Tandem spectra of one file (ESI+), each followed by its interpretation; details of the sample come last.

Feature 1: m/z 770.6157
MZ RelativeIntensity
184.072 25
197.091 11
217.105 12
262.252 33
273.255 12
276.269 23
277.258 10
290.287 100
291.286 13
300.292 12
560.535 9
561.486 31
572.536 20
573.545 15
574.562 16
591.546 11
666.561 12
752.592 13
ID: Ion formula probably C44H84NO9+. Elutes at 575 s.

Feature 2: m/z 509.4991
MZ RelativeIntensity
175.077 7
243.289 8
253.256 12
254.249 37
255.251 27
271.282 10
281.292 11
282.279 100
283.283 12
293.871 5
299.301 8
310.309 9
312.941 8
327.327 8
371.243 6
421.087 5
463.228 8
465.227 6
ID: Ion C32H65N2O2+, likely [M+H]+ of C32H64N2O2; structure open. This scan alone may not settle the call. Elutes at 583 s.
Candidates for C32H64N2O2 [M+H]+, with the chance of each: N-[2-(tetradecanoylamino)ethyl]hexadecanamide, CCCCCCCCCCCCCCCC(=O)NCCNC(=O)CCCCCCCCCCCCC: 0.41; something else: 0.59
Peak assignments: 254.249 = C16H32NO+; 282.279 = C18H36NO+; 310.309 = C20H40NO+; 327.327 = C21H43O2+

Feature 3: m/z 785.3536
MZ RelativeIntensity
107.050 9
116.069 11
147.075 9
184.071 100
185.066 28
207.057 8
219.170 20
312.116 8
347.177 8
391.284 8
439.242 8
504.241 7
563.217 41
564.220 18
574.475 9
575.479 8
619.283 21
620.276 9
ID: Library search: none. No confident formula. Small ions: 147.075 C5H11N2O3+, 116.069 C5H10NO2+, 107.050 C7H7O+. Elutes at 590 s.

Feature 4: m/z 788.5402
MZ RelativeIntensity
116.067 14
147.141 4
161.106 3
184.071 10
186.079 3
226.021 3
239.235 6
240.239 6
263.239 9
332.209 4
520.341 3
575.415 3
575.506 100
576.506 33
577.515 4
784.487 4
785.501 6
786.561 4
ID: Probably PS 36:2, C42H78NO10P, as [M+H]+. Elutes at 594 s.
Peak assignments: 263.239 = C18H31O+; 332.209 = C16H30NO6+; 577.515 = C37H69O4+

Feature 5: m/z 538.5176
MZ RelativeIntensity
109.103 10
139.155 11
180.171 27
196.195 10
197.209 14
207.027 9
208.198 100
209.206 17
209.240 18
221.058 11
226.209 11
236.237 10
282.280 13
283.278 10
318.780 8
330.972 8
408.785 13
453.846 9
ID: Ion formula probably C34H68NO3+. Much of the strong signal is not assigned to this ion. Elutes at 599 s.

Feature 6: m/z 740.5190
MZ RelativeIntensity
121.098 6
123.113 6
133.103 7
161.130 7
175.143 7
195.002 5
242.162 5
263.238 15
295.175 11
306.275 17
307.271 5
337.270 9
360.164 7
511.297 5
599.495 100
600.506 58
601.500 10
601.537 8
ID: Ion C41H75NO8P+, likely [M+H]+ of C41H74NO8P; structure open. Class: Glycerophospholipids. Elutes at 601 s.
Peak assignments: 263.238 = C18H31O+; 600.506 = C35H71NO4P+

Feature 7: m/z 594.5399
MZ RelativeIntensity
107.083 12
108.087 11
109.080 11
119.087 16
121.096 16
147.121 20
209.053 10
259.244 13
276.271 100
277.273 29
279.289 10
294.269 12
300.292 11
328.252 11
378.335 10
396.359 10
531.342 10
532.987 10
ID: Ion formula probably C37H72NO4+. This scan alone may not settle the call. Elutes at 601 s.

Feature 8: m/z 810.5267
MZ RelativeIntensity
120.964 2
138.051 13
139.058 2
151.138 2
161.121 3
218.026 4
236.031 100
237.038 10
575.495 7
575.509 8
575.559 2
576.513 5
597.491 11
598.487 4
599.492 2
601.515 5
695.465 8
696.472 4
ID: Ion C42H78NNaO10P+, likely [M+Na]+ of C42H78NO10P; structure open. Class: Glycerophospholipids. Elutes at 604 s.
Candidates for C42H78NO10P [M+Na]+, with the chance of each: CCCCCC=CCC=CCCCCCCCC(=O)OC(COC(=O)CCCCCCCCCCCCCCC)COP(=O)(O)OCCNC(C)C(=O)O: 0.30; something else: 0.70
Peak assignments: 138.051 = C5H9NNaO2+; 597.491 = C39H65O4+

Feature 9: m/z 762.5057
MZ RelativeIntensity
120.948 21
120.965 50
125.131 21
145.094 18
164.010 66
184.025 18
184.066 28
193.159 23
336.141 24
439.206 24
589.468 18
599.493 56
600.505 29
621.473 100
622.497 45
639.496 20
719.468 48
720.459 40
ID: Ion formula probably C41H74NNaO8P+. Elutes at 607 s.

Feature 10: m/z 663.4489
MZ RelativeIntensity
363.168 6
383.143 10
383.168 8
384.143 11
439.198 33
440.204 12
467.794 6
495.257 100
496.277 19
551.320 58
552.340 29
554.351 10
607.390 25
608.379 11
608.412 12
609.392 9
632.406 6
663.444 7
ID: Ion formula C42H64O4P+; adduct and structure open. This scan alone may not settle the call. Much of the strong signal is not assigned to this ion. Elutes at 620 s.

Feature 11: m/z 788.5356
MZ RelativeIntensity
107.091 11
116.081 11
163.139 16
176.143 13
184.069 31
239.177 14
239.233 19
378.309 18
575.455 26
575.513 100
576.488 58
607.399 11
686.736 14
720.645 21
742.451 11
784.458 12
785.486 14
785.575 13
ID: Tentatively the lipid PS 36:2 (C42H78NO10P, [M+H]+). This scan alone may not settle the call. Elutes at 630 s.
Peak assignments: 176.143 = C12H18N+; 239.177 = C11H28O3P+; 607.399 = C31H60O9P+

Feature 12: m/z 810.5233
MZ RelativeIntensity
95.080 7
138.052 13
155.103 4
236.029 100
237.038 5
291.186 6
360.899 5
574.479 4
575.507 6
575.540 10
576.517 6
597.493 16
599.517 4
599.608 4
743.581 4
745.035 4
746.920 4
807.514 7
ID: Ion C42H78NNaO10P+, likely [M+Na]+ of C42H78NO10P; structure open. Class: Glycerophospholipids. Elutes at 657 s.
Peak assignments: 138.052 = C5H9NNaO2+; 236.029 = C5H12NNaO6P+

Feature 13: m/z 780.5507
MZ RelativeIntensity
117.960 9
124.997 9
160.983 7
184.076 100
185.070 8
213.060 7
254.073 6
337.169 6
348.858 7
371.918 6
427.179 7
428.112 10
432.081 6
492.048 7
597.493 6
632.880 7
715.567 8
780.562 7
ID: Probably PC 36:5, C44H78NO8P, as [M+H]+. Elutes at 660 s.
Peak assignments: 184.076 = C12H10NO+; 780.562 = C44H79NO8P+ (precursor)

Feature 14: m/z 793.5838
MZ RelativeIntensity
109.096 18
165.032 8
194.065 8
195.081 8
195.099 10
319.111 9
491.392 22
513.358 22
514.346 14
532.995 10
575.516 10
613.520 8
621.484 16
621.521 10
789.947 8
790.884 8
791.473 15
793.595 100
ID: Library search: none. No confident formula. Neutral losses: C6H12O6 to 613.520. Elutes at 661 s.

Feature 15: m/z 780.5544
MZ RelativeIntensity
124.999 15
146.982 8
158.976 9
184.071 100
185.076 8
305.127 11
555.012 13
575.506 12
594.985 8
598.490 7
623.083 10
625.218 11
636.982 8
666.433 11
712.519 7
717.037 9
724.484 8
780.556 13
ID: Probably PC 36:5, C44H78NO8P, as [M+H]+. Elutes at 712 s.
Peak assignments: 124.999 = C2H6O4P+

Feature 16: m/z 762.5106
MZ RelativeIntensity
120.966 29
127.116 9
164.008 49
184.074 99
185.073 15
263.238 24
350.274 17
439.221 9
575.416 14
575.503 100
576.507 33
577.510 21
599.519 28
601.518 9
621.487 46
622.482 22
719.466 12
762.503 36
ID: Ion formula probably C41H74NNaO8P+. Elutes at 732 s.
Peak assignments: 164.008 = C2H8NNaO4P+; 263.238 = C18H31O+; 575.416 = C33H61NaO4P+; 719.466 = C39H69NaO8P+; 762.503 = C41H74NNaO8P+ (precursor)

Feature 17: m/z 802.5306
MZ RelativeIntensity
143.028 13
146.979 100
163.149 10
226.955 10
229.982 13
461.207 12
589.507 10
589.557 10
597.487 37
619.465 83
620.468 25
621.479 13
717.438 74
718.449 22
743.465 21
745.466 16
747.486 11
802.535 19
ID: Ion formula probably C46H77NO8P+. Class: Glycerophospholipids. This scan alone may not settle the call. Elutes at 733 s.
Peak assignments: 163.149 = C12H19+; 461.207 = C25H34O6P+; 589.557 = C39H73O3+; 718.449 = C40H65NO8P+; 743.465 = C43H68O8P+; 802.535 = C46H77NO8P+ (precursor)

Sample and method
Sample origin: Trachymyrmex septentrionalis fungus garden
Instrument: maXis
Run details: extract: dichloromethane-methanol 2:1; method: reverse phase C18, ESI positive, maXis Q-TOF; material: fungus garden; latitude and longitude as deposited: 33.08 N, 81.77 W
Title: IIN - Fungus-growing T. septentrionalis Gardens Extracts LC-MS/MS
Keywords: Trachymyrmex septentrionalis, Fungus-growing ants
